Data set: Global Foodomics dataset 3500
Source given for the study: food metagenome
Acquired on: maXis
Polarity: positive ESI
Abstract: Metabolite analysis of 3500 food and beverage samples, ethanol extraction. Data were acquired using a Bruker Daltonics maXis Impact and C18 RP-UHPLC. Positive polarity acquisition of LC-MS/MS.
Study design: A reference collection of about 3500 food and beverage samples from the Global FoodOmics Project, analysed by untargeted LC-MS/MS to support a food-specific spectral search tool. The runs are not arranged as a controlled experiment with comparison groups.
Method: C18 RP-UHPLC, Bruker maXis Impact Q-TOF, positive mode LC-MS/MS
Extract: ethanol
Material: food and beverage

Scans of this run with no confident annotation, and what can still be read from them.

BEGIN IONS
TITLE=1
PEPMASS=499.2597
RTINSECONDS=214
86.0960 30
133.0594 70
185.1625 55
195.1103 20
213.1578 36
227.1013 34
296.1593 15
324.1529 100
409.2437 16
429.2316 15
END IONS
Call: Low-mass fragments fit 86.0960 C5H12N+.

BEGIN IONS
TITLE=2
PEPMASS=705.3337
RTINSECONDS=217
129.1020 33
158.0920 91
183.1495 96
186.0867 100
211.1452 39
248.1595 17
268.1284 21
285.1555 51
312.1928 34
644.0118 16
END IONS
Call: Unknown.

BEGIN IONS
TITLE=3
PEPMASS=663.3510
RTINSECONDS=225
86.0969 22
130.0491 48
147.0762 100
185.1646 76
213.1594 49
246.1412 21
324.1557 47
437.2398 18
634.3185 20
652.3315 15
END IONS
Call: Low-mass fragments fit 130.0491 C5H8NO3+, 86.0969 C5H12N+.

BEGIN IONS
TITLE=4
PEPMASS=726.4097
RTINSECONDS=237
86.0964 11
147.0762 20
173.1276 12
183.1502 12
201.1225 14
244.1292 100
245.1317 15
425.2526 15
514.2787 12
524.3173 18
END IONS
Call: Low-mass fragments fit 86.0964 C5H12N+.

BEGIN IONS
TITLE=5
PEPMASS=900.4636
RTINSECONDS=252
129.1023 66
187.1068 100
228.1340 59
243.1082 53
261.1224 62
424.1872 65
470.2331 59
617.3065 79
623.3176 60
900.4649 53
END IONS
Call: Low-mass fragments fit 129.1023 C6H13N2O+.

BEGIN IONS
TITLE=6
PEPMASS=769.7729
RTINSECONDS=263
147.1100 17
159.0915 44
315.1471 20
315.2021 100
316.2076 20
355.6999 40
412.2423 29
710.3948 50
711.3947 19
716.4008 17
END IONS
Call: Unknown.

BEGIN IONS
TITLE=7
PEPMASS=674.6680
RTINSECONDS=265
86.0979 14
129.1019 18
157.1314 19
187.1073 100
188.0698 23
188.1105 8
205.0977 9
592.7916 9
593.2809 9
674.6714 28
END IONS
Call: No confident match or formula.

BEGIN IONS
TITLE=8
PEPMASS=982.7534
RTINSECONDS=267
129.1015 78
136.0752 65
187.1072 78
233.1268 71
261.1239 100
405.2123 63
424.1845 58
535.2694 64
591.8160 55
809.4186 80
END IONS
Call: Unknown.
